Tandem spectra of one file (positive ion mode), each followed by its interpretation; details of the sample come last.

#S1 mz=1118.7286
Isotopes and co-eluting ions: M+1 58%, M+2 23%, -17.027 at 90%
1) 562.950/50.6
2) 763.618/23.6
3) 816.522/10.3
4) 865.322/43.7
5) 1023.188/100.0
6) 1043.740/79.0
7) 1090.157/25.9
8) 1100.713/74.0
Tentative composition C60H96N9O11+. Another ion of the same compound would help confirm this. Much of the strong signal is not assigned to this ion. It comes off at 2355 s. Collision energy 35.

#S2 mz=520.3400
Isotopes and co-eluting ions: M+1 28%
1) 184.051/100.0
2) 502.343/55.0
Tentatively the lipid LPC 18:2 (C26H50NO7P, [M+H]+). A better scan would help confirm this. Confidence 0.67. It comes off at 2356 s. Collision energy 35.

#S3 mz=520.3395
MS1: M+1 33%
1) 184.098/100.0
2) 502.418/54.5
Tentatively the lipid LPC 18:2 (C26H50NO7P, [M+H]+). A better scan would help confirm this. Confidence 0.67. It comes off at 2358 s. Collision energy 35.
Fragment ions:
  184.098 = C9H14NO3+

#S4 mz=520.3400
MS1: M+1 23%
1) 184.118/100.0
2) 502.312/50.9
Tentative composition C26H51NO7P+. A better scan would help confirm this. Much of the strong signal is not assigned to this ion. It comes off at 2360 s. Collision energy 35.

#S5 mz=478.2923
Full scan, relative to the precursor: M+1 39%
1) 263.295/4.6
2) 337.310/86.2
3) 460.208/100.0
Tentative composition C23H45NO7P+. A better scan would help confirm this. Much of the strong signal is not assigned to this ion. It comes off at 2371 s. Collision energy 35.

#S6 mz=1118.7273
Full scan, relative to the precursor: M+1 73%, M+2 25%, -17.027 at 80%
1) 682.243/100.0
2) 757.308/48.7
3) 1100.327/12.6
Tentative composition C60H96N9O11+. Another ion of the same compound would help confirm this. Confidence 0.78. It comes off at 2375 s. Collision energy 35.
Fragment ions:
  682.243 = C31H36N7O11+

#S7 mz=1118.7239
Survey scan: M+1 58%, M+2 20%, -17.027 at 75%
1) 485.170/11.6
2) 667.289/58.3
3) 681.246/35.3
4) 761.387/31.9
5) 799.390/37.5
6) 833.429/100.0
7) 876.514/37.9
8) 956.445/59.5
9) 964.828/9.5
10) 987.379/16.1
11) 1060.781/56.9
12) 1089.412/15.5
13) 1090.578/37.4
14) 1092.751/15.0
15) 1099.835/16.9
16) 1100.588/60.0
Tentatively Aureobasidin A, CCC(C)C1NC(=O)C2CCCN2C(=O)C(Cc2ccccc2)N(C)C(=O)C(Cc2ccccc2)NC(=O)C(C(C)C)N(C)C(=O)C(C(C)CC)OC(=O)C(C(C)(C)O)N(C)C(=O)C(CC(C)C)NC(=O)C(C(C)C)N(C)C1=O or a related isomer (C60H92N8O11, [M+NH4]+). Another ion of the same compound would help confirm this. Confidence 0.50. It comes off at 2386 s. Collision energy 35.
Fragment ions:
  681.246 = C32H37N6O11+
  833.429 = C45H61N4O11+

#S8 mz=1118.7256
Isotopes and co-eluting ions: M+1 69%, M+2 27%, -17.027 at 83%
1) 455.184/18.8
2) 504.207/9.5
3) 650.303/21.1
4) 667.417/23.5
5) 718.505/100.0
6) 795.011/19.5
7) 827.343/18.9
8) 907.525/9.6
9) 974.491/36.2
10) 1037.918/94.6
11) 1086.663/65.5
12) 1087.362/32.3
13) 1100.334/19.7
Tentatively Aureobasidin A, CCC(C)C1NC(=O)C2CCCN2C(=O)C(Cc2ccccc2)N(C)C(=O)C(Cc2ccccc2)NC(=O)C(C(C)C)N(C)C(=O)C(C(C)CC)OC(=O)C(C(C)(C)O)N(C)C(=O)C(CC(C)C)NC(=O)C(C(C)C)N(C)C1=O or a related isomer (C60H92N8O11, [M+NH4]+). Another ion of the same compound would help confirm this. Confidence 0.50. It comes off at 2426 s. Collision energy 35.

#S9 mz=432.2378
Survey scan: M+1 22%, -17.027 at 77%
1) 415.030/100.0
Tentative composition C24H34NO6+. A better scan would help confirm this. Much of the strong signal is not assigned to this ion. It comes off at 2433 s. Collision energy 35.

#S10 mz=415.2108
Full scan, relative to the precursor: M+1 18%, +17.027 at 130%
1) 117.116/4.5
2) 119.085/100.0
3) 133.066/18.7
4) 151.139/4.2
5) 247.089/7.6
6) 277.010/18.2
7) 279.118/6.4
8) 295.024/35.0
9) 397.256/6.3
Tentative composition C24H31O6+. Another ion of the same compound would help confirm this. Confidence 0.79. It comes off at 2433 s. Collision energy 35.
Fragment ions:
  119.085 = C9H11+
  133.066 = C9H9O+

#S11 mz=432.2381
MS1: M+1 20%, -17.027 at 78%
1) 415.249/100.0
Tentative composition C24H34NO6+. A better scan would help confirm this. Much of the strong signal is not assigned to this ion. It comes off at 2434 s. Collision energy 35.

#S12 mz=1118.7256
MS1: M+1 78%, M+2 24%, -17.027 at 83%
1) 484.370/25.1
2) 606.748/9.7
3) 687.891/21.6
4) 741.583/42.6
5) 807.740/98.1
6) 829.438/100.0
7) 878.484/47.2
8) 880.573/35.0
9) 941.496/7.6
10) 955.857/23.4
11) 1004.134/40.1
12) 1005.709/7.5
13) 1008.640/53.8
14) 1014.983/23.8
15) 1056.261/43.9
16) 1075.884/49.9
Tentatively Aureobasidin A, CCC(C)C1NC(=O)C2CCCN2C(=O)C(Cc2ccccc2)N(C)C(=O)C(Cc2ccccc2)NC(=O)C(C(C)C)N(C)C(=O)C(C(C)CC)OC(=O)C(C(C)(C)O)N(C)C(=O)C(CC(C)C)NC(=O)C(C(C)C)N(C)C1=O or a related isomer (C60H92N8O11, [M+NH4]+). Another ion of the same compound would help confirm this. Confidence 0.51. It comes off at 2468 s. Collision energy 35.

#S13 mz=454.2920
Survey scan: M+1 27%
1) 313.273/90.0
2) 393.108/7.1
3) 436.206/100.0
Tentative composition C21H45NO7P+. Much of the strong signal is not assigned to this ion. It comes off at 2478 s. Collision energy 35.

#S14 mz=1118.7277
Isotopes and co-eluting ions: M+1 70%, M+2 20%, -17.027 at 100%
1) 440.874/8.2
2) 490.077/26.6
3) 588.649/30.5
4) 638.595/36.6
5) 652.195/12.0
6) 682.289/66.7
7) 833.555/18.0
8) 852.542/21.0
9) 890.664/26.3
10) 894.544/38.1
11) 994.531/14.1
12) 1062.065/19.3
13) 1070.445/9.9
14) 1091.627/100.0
Tentative composition C60H96N9O11+. Another ion of the same compound would help confirm this. Confidence 0.75. It comes off at 2500 s. Collision energy 35.
Fragment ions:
  652.195 = C29H30N7O11+

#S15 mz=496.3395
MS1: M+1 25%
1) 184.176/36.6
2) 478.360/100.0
Tentative composition C24H51NO7P+. A better scan would help confirm this. Much of the strong signal is not assigned to this ion. It comes off at 2506 s. Collision energy 35.

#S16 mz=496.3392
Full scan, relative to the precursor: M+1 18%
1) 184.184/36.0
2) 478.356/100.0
Tentative composition C24H51NO7P+. A better scan would help confirm this. Much of the strong signal is not assigned to this ion. It comes off at 2508 s. Collision energy 35.

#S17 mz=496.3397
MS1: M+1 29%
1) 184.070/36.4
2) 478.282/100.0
Tentative composition C24H51NO7P+. Much of the strong signal is not assigned to this ion. It comes off at 2510 s. Collision energy 35.

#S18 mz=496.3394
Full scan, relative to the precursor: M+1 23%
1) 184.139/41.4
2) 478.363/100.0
Tentative composition C24H51NO7P+. A better scan would help confirm this. Much of the strong signal is not assigned to this ion. It comes off at 2514 s. Collision energy 35.

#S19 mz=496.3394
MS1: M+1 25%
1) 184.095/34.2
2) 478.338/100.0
Tentative composition C24H51NO7P+. A better scan would help confirm this. Much of the strong signal is not assigned to this ion. It comes off at 2515 s. Collision energy 35.

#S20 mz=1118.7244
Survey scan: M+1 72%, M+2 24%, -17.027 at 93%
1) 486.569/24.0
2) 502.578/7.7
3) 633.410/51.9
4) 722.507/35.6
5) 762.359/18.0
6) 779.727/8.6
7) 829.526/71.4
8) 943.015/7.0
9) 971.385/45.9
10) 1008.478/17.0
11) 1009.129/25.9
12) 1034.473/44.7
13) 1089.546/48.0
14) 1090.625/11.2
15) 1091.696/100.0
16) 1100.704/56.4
Tentative composition C60H96N9O11+. Another ion of the same compound would help confirm this. Confidence 0.82. It comes off at 2548 s. Collision energy 35.
Fragment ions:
  1100.704 = C60H94N9O10+

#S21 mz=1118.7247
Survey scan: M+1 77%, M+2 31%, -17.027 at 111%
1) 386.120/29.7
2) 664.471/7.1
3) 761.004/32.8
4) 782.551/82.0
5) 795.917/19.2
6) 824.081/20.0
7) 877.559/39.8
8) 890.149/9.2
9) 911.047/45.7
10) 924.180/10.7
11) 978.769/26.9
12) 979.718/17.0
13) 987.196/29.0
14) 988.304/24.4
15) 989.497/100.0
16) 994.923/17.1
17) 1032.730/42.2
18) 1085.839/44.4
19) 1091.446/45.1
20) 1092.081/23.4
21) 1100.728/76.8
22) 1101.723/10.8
Tentative composition C60H96N9O11+. Another ion of the same compound would help confirm this. Much of the strong signal is not assigned to this ion. It comes off at 2570 s. Collision energy 35.

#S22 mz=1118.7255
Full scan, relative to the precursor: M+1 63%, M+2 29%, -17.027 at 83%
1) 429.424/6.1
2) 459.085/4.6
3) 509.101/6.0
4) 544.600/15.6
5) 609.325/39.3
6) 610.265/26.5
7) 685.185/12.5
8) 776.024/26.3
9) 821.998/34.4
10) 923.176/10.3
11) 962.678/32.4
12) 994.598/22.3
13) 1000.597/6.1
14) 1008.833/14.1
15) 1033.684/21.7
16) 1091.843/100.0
Tentative composition C60H96N9O11+. Another ion of the same compound would help confirm this. Much of the strong signal is not assigned to this ion. It comes off at 2600 s. Collision energy 35.

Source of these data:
Study organism: Brassica oleracea var. capitata
Mass spectrometer: LTQ-FT (Thermo Fisher Scientific)
Sample metadata: tissue: leaf; cultivar: Teruyoshi; organism: Brassica oleracea var. capitata
Study: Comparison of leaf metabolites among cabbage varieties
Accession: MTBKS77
